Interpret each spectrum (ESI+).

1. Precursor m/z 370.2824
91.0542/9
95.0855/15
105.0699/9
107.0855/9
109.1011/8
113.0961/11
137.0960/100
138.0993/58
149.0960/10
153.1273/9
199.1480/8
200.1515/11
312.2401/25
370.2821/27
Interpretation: Low-mass fragments fit 153.1273 C10H17O+, 149.0960 C10H13O+, 137.0960 C9H13O+, 113.0961 C7H13O+, 109.1011 C8H13+, 107.0855 C8H11+, 105.0699 C8H9+, 95.0855 C7H11+, 91.0542 C7H7+. It comes off at 7.8 min.

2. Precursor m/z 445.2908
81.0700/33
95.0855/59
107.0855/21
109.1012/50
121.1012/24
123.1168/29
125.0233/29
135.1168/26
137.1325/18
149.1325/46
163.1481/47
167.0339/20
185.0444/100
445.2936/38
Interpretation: Low-mass fragments fit 163.1481 C12H19+, 149.1325 C11H17+, 137.1325 C10H17+, 125.0233 C6H5O3+, 109.1012 C8H13+, 107.0855 C8H11+, 95.0855 C7H11+, 81.0700 C6H9+. It comes off at 7.8 min.

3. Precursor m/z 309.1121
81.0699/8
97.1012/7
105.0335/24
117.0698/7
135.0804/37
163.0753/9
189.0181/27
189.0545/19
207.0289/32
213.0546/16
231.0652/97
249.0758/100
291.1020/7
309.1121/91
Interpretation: Likely formula C19H16O4 ([M+H]+, ion C19H17O4+). It comes off at 7.9 min.
Annotated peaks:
  m/z 81.0699 C6H9+
  m/z 105.0335 C7H5O+
  m/z 117.0698 C9H9+
  m/z 135.0804 C9H11O+
  m/z 163.0753 C10H11O2+
  m/z 189.0545 C11H9O3+
  m/z 213.0546 C13H9O3+ loss of C6H8O
  m/z 231.0652 C13H11O4+ loss of C6H6
  m/z 291.1020 C19H15O3+ loss of H2O
  m/z 309.1121 precursor

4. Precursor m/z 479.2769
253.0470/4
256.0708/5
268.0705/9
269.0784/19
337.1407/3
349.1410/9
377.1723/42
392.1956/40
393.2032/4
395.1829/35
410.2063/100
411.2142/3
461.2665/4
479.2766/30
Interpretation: Tentative composition C28H40NaO5+. Another ion of the same compound would help confirm this. It comes off at 7.9 min.
Annotated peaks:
  m/z 253.0470 C13H10NaO4+
  m/z 269.0784 C14H14NaO4+
  m/z 349.1410 C20H22NaO4+
  m/z 377.1723 C22H26NaO4+
  m/z 392.1956 C23H29NaO4+•
  m/z 395.1829 C22H28NaO5+ loss of C6H12
  m/z 410.2063 C23H31NaO5+•
  m/z 461.2665 C28H38NaO4+ loss of H2O
  m/z 479.2766 precursor

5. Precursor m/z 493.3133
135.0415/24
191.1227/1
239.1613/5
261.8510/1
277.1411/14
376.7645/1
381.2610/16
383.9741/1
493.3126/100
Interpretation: Ranked ion formulas (unconfirmed): C26H46NaO7+ 0.41. It comes off at 7.9 min.

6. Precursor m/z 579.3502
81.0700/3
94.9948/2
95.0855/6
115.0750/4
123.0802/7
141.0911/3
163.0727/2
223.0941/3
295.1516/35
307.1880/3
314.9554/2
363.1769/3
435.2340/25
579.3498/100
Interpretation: Tentative composition C30H52NaO9+. Another ion of the same compound would help confirm this. It comes off at 7.9 min.
Annotated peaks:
  m/z 81.0700 C6H9+
  m/z 95.0855 C7H11+
  m/z 115.0750 C6H11O2+
  m/z 123.0802 C8H11O+
  m/z 141.0911 C8H13O2+
  m/z 163.0727 C8H12NaO2+
  m/z 223.0941 C10H16NaO4+
  m/z 295.1516 C14H24NaO5+
  m/z 307.1880 C16H28NaO4+
  m/z 363.1769 C18H28NaO6+
  m/z 435.2340 C22H36NaO7+
  m/z 579.3498 precursor

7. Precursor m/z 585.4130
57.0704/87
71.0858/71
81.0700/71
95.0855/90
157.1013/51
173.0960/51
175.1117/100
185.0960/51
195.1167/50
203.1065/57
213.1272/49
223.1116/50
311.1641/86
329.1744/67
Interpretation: Tentative composition C36H57O6+. Another ion of the same compound would help confirm this. It comes off at 8.0 min.
Annotated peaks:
  m/z 57.0704 C4H9+
  m/z 71.0858 C5H11+
  m/z 81.0700 C6H9+
  m/z 95.0855 C7H11+
  m/z 157.1013 C12H13+
  m/z 173.0960 C12H13O+
  m/z 175.1117 C12H15O+
  m/z 185.0960 C13H13O+
  m/z 195.1167 C15H15+
  m/z 203.1065 C13H15O2+
  m/z 213.1272 C15H17O+
  m/z 223.1116 C16H15O+
  m/z 311.1641 C20H23O3+
  m/z 329.1744 C20H25O4+

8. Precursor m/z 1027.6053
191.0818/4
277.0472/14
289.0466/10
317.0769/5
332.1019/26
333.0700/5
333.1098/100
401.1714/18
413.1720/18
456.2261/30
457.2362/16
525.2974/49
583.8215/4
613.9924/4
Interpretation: Likely formula C33H42O4 ([2M+Na]+, ion C66H84NaO8+). Another ion of the same compound would help confirm this. It comes off at 8.0 min.
Annotated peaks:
  m/z 277.0472 C15H10NaO4+
  m/z 289.0466 C16H10NaO4+
  m/z 332.1019 C19H17NaO4+•
  m/z 333.1098 C19H18NaO4+
  m/z 401.1714 C24H26NaO4+
  m/z 413.1720 C25H26NaO4+
  m/z 456.2261 C28H33NaO4+•

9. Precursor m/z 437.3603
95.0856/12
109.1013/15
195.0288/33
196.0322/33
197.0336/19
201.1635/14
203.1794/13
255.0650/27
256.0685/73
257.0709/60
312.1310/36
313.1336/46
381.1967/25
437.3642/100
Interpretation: Low-mass fragments fit 109.1013 C8H13+, 95.0856 C7H11+. It comes off at 8.0 min.

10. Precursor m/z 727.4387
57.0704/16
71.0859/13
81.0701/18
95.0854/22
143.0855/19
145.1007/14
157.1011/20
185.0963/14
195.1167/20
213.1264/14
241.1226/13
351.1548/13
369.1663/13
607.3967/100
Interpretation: [M+Na]+ of C40H64O10; a weak lead is C=CC(=CCC1(C)C(C)C(O)C(OC(=O)CCCCCCCCCCCCCCC)C23C(=CC(O)CC12)C(OC(C)=O)OC3OC(C)=O)CO or something close to it. It comes off at 8.0 min.
Possible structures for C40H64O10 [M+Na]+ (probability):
  C=CC(=CCC1(C)C(C)C(O)C(OC(=O)CCCCCCCCCCCCCCC)C23C(=CC(O)CC12)C(OC(C)=O)OC3OC(C)=O)CO: 0.17
  C=CC(=CCC1(C)C(C)C(OC(=O)CCCCCCCCCCCCCCC)C(O)C23C(=CC(O)CC12)C(OC(C)=O)OC3OC(C)=O)CO: 0.16
  none of these: 0.67
Annotated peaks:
  m/z 57.0704 C4H9+
  m/z 71.0859 C5H11+
  m/z 81.0701 C6H9+
  m/z 95.0854 C7H11+
  m/z 143.0855 C11H11+
  m/z 145.1007 C11H13+
  m/z 157.1011 C12H13+
  m/z 185.0963 C13H13O+
  m/z 195.1167 C15H15+
  m/z 213.1264 C15H17O+
  m/z 241.1226 C16H17O2+
  m/z 369.1663 C20H26NaO5+
  m/z 607.3967 C36H56NaO6+

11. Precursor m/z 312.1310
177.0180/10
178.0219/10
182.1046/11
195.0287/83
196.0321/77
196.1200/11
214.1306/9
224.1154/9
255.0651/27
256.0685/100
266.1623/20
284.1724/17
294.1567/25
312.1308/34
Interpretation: Precursor loses C4H8 to 256.0685. It comes off at 8.0 min.

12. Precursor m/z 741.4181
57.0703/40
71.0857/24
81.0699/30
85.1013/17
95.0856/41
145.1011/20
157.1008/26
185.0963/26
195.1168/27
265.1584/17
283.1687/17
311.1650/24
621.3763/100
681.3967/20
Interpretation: Ranked ion formulas (unconfirmed): C35H66O14P+ 0.32; C40H62NaO11+ 0.14. Precursor loses C2H4O2 to 681.3967. Low-mass fragments fit 157.1008 C12H13+, 145.1011 C11H13+, 95.0856 C7H11+, 85.1013 C6H13+, 81.0699 C6H9+, 71.0857 C5H11+, 57.0703 C4H9+. It comes off at 8.1 min.

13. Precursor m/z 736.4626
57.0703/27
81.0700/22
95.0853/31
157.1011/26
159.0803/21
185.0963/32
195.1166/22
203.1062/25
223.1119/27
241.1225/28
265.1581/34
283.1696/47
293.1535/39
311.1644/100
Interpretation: Tentative composition C40H66NO11+. It comes off at 8.1 min.
Possible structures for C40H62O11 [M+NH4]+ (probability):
  CCCCCCCCCCCCCC(=O)OC1CC(OC(C)=O)C2(C)C(OC(C)=O)CCC(C)=CC3OC(=O)C4(C)OC34C(OC(C)=O)C2C1C (in silico): 0.14
  none of these: 0.86
Annotated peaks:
  m/z 57.0703 C4H9+
  m/z 81.0700 C6H9+
  m/z 95.0853 C7H11+
  m/z 157.1011 C12H13+
  m/z 159.0803 C11H11O+
  m/z 185.0963 C13H13O+
  m/z 195.1166 C15H15+
  m/z 203.1062 C13H15O2+
  m/z 223.1119 C16H15O+
  m/z 241.1225 C16H17O2+
  m/z 265.1581 C19H21O+
  m/z 283.1696 C19H23O2+
  m/z 293.1535 C20H21O2+
  m/z 311.1644 C20H23O3+

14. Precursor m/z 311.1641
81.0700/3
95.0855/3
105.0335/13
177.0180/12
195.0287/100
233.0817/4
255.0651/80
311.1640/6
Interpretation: Ion formula C20H23O3+; adduct and structure open. This scan alone may not settle the call. Much of the strong signal is not assigned to this ion. It comes off at 8.1 min.

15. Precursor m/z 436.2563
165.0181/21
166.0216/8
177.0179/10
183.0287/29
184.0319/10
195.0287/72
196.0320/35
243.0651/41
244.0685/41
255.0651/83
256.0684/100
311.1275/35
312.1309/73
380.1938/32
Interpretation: Tentative composition C28H35O4+. What was isolated is the M+1 isotope of that ion. It comes off at 8.1 min.

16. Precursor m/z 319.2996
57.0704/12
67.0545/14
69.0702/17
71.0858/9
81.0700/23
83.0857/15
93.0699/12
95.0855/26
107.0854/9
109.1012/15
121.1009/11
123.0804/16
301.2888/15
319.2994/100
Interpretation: Likely formula C22H40O2 ([M+H-H2O]+, ion C22H39O+). Likely class: Fatty Acyls. It comes off at 8.1 min.
Annotated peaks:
  m/z 57.0704 C4H9+
  m/z 67.0545 C5H7+
  m/z 69.0702 C5H9+
  m/z 71.0858 C5H11+
  m/z 81.0700 C6H9+
  m/z 83.0857 C6H11+
  m/z 93.0699 C7H9+
  m/z 95.0855 C7H11+
  m/z 107.0854 C8H11+
  m/z 109.1012 C8H13+
  m/z 123.0804 C8H11O+
  m/z 301.2888 C22H37+ loss of H2O
  m/z 319.2994 precursor

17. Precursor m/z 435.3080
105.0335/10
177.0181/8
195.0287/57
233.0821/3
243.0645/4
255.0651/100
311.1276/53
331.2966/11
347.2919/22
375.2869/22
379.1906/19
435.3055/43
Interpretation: Tentative composition C24H44NaO5+. Another ion of the same compound would help confirm this. Much of the strong signal is not assigned to this ion. It comes off at 8.2 min.

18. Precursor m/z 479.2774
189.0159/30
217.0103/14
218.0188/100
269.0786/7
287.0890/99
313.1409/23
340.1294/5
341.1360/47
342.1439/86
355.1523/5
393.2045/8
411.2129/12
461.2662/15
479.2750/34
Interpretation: Ranked ion formulas (unconfirmed): C23H44O8P+ 0.83. Top candidate: [M+H]+ of C23H43O8P. If C23H44O8P+: assigned ions: 461.2662 C23H42O7P+, 411.2129 C18H36O8P+, 393.2045 C18H34O7P+, 355.1523 C14H28O8P+, 341.1360 C13H26O8P+, 313.1409 C12H26O7P+, 287.0890 C9H20O8P+, 269.0786 C9H18O7P+, 217.0103 C4H10O8P+, 189.0159 C3H10O7P+. Precursor loses H2O to 461.2662. It comes off at 8.3 min.

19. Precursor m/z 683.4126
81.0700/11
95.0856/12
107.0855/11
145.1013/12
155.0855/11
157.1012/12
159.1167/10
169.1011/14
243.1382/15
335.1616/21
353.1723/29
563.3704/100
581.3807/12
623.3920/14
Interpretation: Ranked ion formulas (unconfirmed): C33H64O12P+ 0.41; C38H60NaO9+ 0.15. Precursor loses C2H4O2 to 623.3920. Low-mass fragments fit 169.1011 C13H13+, 159.1167 C12H15+, 157.1012 C12H13+, 155.0855 C12H11+, 145.1013 C11H13+, 107.0855 C8H11+, 95.0856 C7H11+, 81.0700 C6H9+. It comes off at 8.3 min.

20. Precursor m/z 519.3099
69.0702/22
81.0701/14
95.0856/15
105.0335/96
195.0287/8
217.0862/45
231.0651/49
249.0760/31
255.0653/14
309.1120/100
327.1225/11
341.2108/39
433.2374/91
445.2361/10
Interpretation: Ranked ion formulas (unconfirmed): C33H43O5+ 0.68. If C33H43O5+: assigned ions: 445.2361 C29H33O4+, 433.2374 C28H33O4+, 341.2108 C22H29O3+, 327.1225 C19H19O5+, 309.1120 C19H17O4+, 255.0653 C15H11O4+, 249.0760 C13H13O5+, 231.0651 C13H11O4+, 217.0862 C13H13O3+, 195.0287 C9H7O5+, 105.0335 C7H5O+, 95.0856 C7H11+, 81.0701 C6H9+, 69.0702 C5H9+. It comes off at 8.3 min.

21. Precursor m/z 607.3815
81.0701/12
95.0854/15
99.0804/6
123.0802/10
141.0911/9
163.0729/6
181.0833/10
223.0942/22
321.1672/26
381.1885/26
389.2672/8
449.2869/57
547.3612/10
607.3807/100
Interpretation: Precursor loses C2H4O2 to 547.3612. Low-mass fragments fit 141.0911 C8H13O2+, 123.0802 C8H11O+, 99.0804 C6H11O+, 95.0854 C7H11+, 81.0701 C6H9+. It comes off at 8.4 min.

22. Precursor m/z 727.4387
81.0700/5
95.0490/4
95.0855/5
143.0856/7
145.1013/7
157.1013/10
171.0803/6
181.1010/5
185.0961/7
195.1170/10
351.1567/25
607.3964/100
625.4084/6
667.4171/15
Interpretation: [M+Na]+ of C40H64O10; a weak lead is C=CC(=CCC1(C)C(C)C(O)C(OC(=O)CCCCCCCCCCCCCCC)C23C(=CC(O)CC12)C(OC(C)=O)OC3OC(C)=O)CO or something close to it. It comes off at 8.4 min.
Possible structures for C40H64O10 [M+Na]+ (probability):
  C=CC(=CCC1(C)C(C)C(O)C(OC(=O)CCCCCCCCCCCCCCC)C23C(=CC(O)CC12)C(OC(C)=O)OC3OC(C)=O)CO: 0.17
  C=CC(=CCC1(C)C(C)C(OC(=O)CCCCCCCCCCCCCCC)C(O)C23C(=CC(O)CC12)C(OC(C)=O)OC3OC(C)=O)CO: 0.16
  none of these: 0.67
Annotated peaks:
  m/z 81.0700 C6H9+
  m/z 95.0490 C6H7O+
  m/z 95.0855 C7H11+
  m/z 143.0856 C11H11+
  m/z 145.1013 C11H13+
  m/z 157.1013 C12H13+
  m/z 171.0803 C12H11O+
  m/z 181.1010 C14H13+
  m/z 185.0961 C13H13O+
  m/z 195.1170 C15H15+
  m/z 351.1567 C20H24NaO4+
  m/z 607.3964 C36H56NaO6+
  m/z 667.4171 C38H60NaO8+ loss of C2H4O2

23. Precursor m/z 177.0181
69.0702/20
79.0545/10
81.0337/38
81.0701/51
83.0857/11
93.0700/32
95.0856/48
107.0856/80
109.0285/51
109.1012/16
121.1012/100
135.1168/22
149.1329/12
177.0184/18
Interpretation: Tentative composition C9H5O4+. This spectrum alone may not be enough to confirm it. Much of the strong signal is not assigned to this ion. It comes off at 8.5 min.

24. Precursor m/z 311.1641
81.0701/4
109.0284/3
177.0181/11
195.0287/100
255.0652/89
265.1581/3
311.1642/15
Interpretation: Ion formula C20H23O3+; adduct and structure open. This scan alone may not settle the call. Much of the strong signal is not assigned to this ion. It comes off at 8.5 min.

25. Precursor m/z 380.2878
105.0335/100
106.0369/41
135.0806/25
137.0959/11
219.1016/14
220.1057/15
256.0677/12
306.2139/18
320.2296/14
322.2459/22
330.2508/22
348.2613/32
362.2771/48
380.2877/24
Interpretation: Precursor loses H2O to 362.2771, CH4O to 348.2613. Low-mass fragments fit 137.0959 C9H13O+, 135.0806 C9H11O+. It comes off at 8.7 min.

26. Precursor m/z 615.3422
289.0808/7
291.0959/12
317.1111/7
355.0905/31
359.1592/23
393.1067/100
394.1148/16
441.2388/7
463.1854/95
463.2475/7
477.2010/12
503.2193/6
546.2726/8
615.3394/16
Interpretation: Tentative composition C37H47N2O6+. It comes off at 8.7 min.
Annotated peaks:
  m/z 359.1592 C19H23N2O5+
  m/z 394.1148 C21H18N2O6+•
  m/z 441.2388 C25H33N2O5+
  m/z 463.1854 C26H27N2O6+
  m/z 463.2475 C29H35O5+
  m/z 477.2010 C27H29N2O6+
  m/z 503.2193 C29H31N2O6+
  m/z 615.3394 precursor

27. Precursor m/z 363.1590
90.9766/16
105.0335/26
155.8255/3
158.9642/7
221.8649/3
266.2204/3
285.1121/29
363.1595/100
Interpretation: Tentative composition C23H23O4+. It comes off at 8.9 min.
Annotated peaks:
  m/z 105.0335 C7H5O+
  m/z 285.1121 C17H17O4+ loss of C6H6
  m/z 363.1595 precursor

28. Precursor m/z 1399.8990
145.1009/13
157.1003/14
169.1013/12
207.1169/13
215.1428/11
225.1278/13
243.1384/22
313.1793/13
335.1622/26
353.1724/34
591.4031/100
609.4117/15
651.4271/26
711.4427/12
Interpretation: Low-mass fragments fit 169.1013 C13H13+, 145.1009 C11H13+. It comes off at 8.9 min.

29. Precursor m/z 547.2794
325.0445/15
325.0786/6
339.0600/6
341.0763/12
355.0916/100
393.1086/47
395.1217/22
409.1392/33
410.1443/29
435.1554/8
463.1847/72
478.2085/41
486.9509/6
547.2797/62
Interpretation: Ranked ion formulas (unconfirmed): C28H45NaO7P+ 0.64. Top candidate: [M+Na]+ of C28H45O7P. If C28H45NaO7P+: fragments: 463.1847 C22H33NaO7P+, 435.1554 C20H29NaO7P+, 409.1392 C18H27NaO7P+, 395.1217 C17H25NaO7P+, 393.1086 C17H23NaO7P+, 355.0916 C14H21NaO7P+, 341.0763 C13H19NaO7P+, 339.0600 C13H17NaO7P+, 325.0445 C12H15NaO7P+. It comes off at 9.0 min.

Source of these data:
Source given for the study: environmental samples
Instrument: Q Exactive
Study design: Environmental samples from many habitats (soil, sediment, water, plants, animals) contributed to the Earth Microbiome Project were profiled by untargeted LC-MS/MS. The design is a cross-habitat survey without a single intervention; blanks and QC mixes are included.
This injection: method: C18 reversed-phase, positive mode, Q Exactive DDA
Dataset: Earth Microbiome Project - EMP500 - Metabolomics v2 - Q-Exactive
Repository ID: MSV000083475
